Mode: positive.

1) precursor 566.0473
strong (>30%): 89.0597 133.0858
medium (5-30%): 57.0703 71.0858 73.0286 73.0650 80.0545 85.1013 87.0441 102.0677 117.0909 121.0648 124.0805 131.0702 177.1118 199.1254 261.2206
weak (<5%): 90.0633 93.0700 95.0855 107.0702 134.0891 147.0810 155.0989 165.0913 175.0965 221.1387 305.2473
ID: Small ions: 133.0858 C6H13O3+, 131.0702 C6H11O3+, 121.0648 C8H9O+, 117.0909 C6H13O2+, 89.0597 C4H9O2+, 87.0441 C4H7O2+, 85.1013 C6H13+, 73.0650 C4H9O+, 73.0286 C3H5O2+, 71.0858 C5H11+, 57.0703 C4H9+. Commonly read as 133.0858 (polyethylene glycol unit), 89.0597 (polyethylene glycol unit), though other structures fit. Observed at 6.8 min.

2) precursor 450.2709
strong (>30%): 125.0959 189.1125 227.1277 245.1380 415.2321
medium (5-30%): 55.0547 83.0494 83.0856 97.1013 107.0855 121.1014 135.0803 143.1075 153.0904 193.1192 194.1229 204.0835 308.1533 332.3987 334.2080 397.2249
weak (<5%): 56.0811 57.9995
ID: Best ion formula, uncertain: C21H40NO9+. Observed at 4.7 min.
Peak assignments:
  m/z 55.0547 C4H7+
  m/z 83.0494 C5H7O+
  m/z 83.0856 C6H11+
  m/z 97.1013 C7H13+
  m/z 107.0855 C8H11+
  m/z 121.1014 C9H13+
  m/z 125.0959 C8H13O+
  m/z 135.0803 C9H11O+
  m/z 143.1075 C8H15O2+
  m/z 153.0904 C9H13O2+
  m/z 189.1125 C9H17O4+
  m/z 227.1277 C12H19O4+
  m/z 245.1380 C12H21O5+
  m/z 415.2321 C21H35O8+ loss of H2O + NH3

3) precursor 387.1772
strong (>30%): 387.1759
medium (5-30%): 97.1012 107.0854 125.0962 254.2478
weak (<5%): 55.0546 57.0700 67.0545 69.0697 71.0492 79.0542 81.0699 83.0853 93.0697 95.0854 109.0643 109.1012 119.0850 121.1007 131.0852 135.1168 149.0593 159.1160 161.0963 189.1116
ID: Best ion formula, uncertain: C20H28NaO6+. Another ion of the same compound would help confirm this. Confidence 0.85. Observed at 5.9 min.
Peak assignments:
  m/z 55.0546 C4H7+
  m/z 57.0700 C4H9+
  m/z 67.0545 C5H7+
  m/z 69.0697 C5H9+
  m/z 71.0492 C4H7O+
  m/z 79.0542 C6H7+
  m/z 81.0699 C6H9+
  m/z 83.0853 C6H11+
  m/z 93.0697 C7H9+
  m/z 95.0854 C7H11+
  m/z 97.1012 C7H13+
  m/z 107.0854 C8H11+
  m/z 109.0643 C7H9O+
  m/z 109.1012 C8H13+
  m/z 119.0850 C9H11+
  m/z 121.1007 C9H13+
  m/z 125.0962 C8H13O+
  m/z 131.0852 C10H11+
  m/z 135.1168 C10H15+
  m/z 149.0593 C9H9O2+
  m/z 159.1160 C12H15+
  m/z 161.0963 C11H13O+
  m/z 189.1116 C9H17O4+ loss of C11H11NaO2
  m/z 387.1759 C20H28NaO6+ (precursor)

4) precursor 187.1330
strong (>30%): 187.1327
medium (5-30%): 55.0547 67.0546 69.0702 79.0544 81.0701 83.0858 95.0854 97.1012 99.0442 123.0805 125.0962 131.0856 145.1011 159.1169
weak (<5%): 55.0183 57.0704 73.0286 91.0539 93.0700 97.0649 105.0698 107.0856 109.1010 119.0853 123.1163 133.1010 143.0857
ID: The ion is C10H19O3+. Confidence 0.99. Observed at 5.2 min.
Peak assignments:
  m/z 55.0183 C3H3O+ loss of C7H16O2
  m/z 55.0547 C4H7+ loss of C6H12O3
  m/z 57.0704 C4H9+ loss of C6H10O3
  m/z 67.0546 C5H7+ loss of C5H12O3
  m/z 69.0702 C5H9+ loss of C5H10O3
  m/z 73.0286 C3H5O2+ loss of C7H14O
  m/z 79.0544 C6H7+ loss of C4H12O3
  m/z 81.0701 C6H9+ loss of C4H10O3
  m/z 83.0858 C6H11+ loss of C4H8O3
  m/z 91.0539 C7H7+ loss of C3H12O3
  m/z 93.0700 C7H9+ loss of C3H10O3
  m/z 95.0854 C7H11+ loss of C3H8O3
  m/z 97.0649 C6H9O+ loss of C4H10O2
  m/z 97.1012 C7H13+ loss of C3H6O3
  m/z 99.0442 C5H7O2+ loss of C5H12O
  m/z 105.0698 C8H9+ loss of C2H10O3
  m/z 107.0856 C8H11+ loss of C2H8O3
  m/z 109.1010 C8H13+ loss of C2H6O3
  m/z 119.0853 C9H11+ loss of CH8O3
  m/z 123.0805 C8H11O+ loss of C2H8O2
  m/z 123.1163 C9H15+ loss of CH2O2 + H2O
  m/z 125.0962 C8H13O+ loss of C2H6O2
  m/z 133.1010 C10H13+ loss of 3 H2O
  m/z 187.1327 C10H19O3+ (precursor)

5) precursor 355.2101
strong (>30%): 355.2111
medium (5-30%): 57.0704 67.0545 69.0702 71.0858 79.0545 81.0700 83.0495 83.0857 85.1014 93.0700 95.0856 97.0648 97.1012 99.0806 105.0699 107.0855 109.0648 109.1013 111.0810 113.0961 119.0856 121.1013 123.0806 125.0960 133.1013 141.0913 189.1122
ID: Best ion formula, uncertain: C19H31O6+. A better scan would help confirm this. Confidence 0.71. Observed at 5.4 min.
Peak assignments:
  m/z 57.0704 C4H9+
  m/z 67.0545 C5H7+
  m/z 69.0702 C5H9+
  m/z 71.0858 C5H11+
  m/z 79.0545 C6H7+
  m/z 81.0700 C6H9+
  m/z 83.0495 C5H7O+
  m/z 83.0857 C6H11+
  m/z 85.1014 C6H13+
  m/z 93.0700 C7H9+
  m/z 95.0856 C7H11+
  m/z 97.0648 C6H9O+
  m/z 97.1012 C7H13+
  m/z 99.0806 C6H11O+
  m/z 105.0699 C8H9+
  m/z 107.0855 C8H11+
  m/z 109.0648 C7H9O+
  m/z 109.1013 C8H13+
  m/z 111.0810 C7H11O+
  m/z 113.0961 C7H13O+
  m/z 119.0856 C9H11+
  m/z 121.1013 C9H13+
  m/z 123.0806 C8H11O+
  m/z 125.0960 C8H13O+
  m/z 133.1013 C10H13+
  m/z 141.0913 C8H13O2+
  m/z 189.1122 C9H17O4+ loss of C10H14O2
  m/z 355.2111 C19H31O6+ (precursor)

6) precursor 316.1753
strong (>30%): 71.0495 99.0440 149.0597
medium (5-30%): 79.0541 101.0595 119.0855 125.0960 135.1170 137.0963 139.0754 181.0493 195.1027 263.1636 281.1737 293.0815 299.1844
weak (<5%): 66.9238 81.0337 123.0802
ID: Ion C15H26NO6+, likely [M+NH4]+ of C15H22O6; structure open. Confidence 0.88. Observed at 3.8 min.
Structure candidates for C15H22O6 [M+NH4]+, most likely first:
  0.34 2-[2-[2-(2-hydroxyethoxy)ethoxy]ethoxy]ethyl benzoate, O=C(OCCOCCOCCOCCO)c1ccccc1
  0.66 not listed
Peak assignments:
  m/z 71.0495 C4H7O+
  m/z 79.0541 C6H7+
  m/z 81.0337 C5H5O+
  m/z 99.0440 C5H7O2+
  m/z 101.0595 C5H9O2+
  m/z 119.0855 C9H11+ loss of C6H15NO6
  m/z 123.0802 C8H11O+ loss of C7H15NO5
  m/z 125.0960 C8H13O+ loss of C7H13NO5
  m/z 135.1170 C10H15+ loss of C5H11NO6
  m/z 137.0963 C9H13O+ loss of C6H13NO5
  m/z 139.0754 C8H11O2+ loss of C7H15NO4
  m/z 149.0597 C9H9O2+ loss of C6H17NO4

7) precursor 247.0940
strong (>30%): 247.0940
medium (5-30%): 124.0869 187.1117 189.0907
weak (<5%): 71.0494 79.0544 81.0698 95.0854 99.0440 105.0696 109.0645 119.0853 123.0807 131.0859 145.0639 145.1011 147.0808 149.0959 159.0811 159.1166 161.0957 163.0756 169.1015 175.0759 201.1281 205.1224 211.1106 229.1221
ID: Ion C12H16NaO4+, likely [M+Na]+ of C12H16O4; structure open. Confidence 0.81. Observed at 2.9 min.
Peak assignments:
  m/z 71.0494 C4H7O+ loss of C8H9NaO3
  m/z 79.0544 C6H7+ loss of C6H9NaO4
  m/z 81.0698 C6H9+ loss of C6H7NaO4
  m/z 95.0854 C7H11+ loss of C5H5NaO4
  m/z 99.0440 C5H7O2+ loss of C7H9NaO2
  m/z 105.0696 C8H9+ loss of C4H7NaO4
  m/z 109.0645 C7H9O+ loss of C5H7NaO3
  m/z 119.0853 C9H11+ loss of C3H5NaO4
  m/z 123.0807 C8H11O+ loss of C4H5NaO3
  m/z 131.0859 C10H11+ loss of C2H5NaO4
  m/z 145.0639 C10H9O+ loss of C2H7NaO3
  m/z 145.1011 C11H13+ loss of CH3NaO4
  m/z 147.0808 C10H11O+ loss of C2H5NaO3
  m/z 149.0959 C10H13O+ loss of C2H3NaO3
  m/z 159.0811 C11H11O+ loss of CH5NaO3
  m/z 161.0957 C11H13O+ loss of CH3NaO3
  m/z 163.0756 C10H11O2+ loss of C2H5NaO2
  m/z 175.0759 C11H11O2+ loss of CH5NaO2
  m/z 189.0907 C12H13O2+ loss of H3NaO2
  m/z 247.0940 C12H16NaO4+ (precursor)

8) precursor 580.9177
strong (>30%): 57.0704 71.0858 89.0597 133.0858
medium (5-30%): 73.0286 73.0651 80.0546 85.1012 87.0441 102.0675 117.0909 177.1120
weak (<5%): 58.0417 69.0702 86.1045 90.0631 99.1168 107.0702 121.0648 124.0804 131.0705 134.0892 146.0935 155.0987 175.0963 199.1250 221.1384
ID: Small ions: 133.0858 C6H13O3+, 117.0909 C6H13O2+, 89.0597 C4H9O2+, 87.0441 C4H7O2+, 85.1012 C6H13+, 73.0651 C4H9O+, 73.0286 C3H5O2+, 71.0858 C5H11+, 57.0704 C4H9+. Commonly read as 133.0858 (polyethylene glycol unit), 89.0597 (polyethylene glycol unit), though other structures fit. Observed at 6.8 min.

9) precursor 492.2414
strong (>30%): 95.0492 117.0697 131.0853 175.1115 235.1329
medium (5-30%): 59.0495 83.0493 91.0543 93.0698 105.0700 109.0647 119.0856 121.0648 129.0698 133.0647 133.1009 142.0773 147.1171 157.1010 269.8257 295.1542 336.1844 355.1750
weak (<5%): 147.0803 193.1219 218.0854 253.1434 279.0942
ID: Ion C22H38NO11+, likely [M+NH4]+ of C22H34O11; structure open. Confidence 0.88. Observed at 4.6 min.
Peak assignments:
  m/z 59.0495 C3H7O+
  m/z 83.0493 C5H7O+
  m/z 91.0543 C7H7+
  m/z 93.0698 C7H9+
  m/z 95.0492 C6H7O+
  m/z 105.0700 C8H9+
  m/z 109.0647 C7H9O+
  m/z 117.0697 C9H9+
  m/z 119.0856 C9H11+
  m/z 121.0648 C8H9O+
  m/z 129.0698 C10H9+
  m/z 131.0853 C10H11+
  m/z 133.0647 C9H9O+
  m/z 133.1009 C10H13+
  m/z 147.0803 C10H11O+
  m/z 147.1171 C11H15+
  m/z 157.1010 C12H13+
  m/z 175.1115 C12H15O+
  m/z 193.1219 C12H17O2+
  m/z 235.1329 C14H19O3+
  m/z 253.1434 C14H21O4+
  m/z 295.1542 C16H23O5+ loss of C6H15NO6
  m/z 355.1750 C18H27O7+ loss of C4H11NO4

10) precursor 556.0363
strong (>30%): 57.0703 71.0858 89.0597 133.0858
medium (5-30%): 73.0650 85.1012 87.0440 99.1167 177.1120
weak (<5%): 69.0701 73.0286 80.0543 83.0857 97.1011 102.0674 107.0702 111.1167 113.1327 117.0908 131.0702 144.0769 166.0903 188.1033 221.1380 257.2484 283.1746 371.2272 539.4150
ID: Small ions: 133.0858 C6H13O3+, 99.1167 C7H15+, 89.0597 C4H9O2+, 87.0440 C4H7O2+, 85.1012 C6H13+, 73.0650 C4H9O+, 71.0858 C5H11+, 57.0703 C4H9+. Commonly read as 133.0858 (polyethylene glycol unit), 89.0597 (polyethylene glycol unit), though other structures fit. Observed at 6.8 min.

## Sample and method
Source given for the study: environmental samples
Instrument: Q Exactive
Preparation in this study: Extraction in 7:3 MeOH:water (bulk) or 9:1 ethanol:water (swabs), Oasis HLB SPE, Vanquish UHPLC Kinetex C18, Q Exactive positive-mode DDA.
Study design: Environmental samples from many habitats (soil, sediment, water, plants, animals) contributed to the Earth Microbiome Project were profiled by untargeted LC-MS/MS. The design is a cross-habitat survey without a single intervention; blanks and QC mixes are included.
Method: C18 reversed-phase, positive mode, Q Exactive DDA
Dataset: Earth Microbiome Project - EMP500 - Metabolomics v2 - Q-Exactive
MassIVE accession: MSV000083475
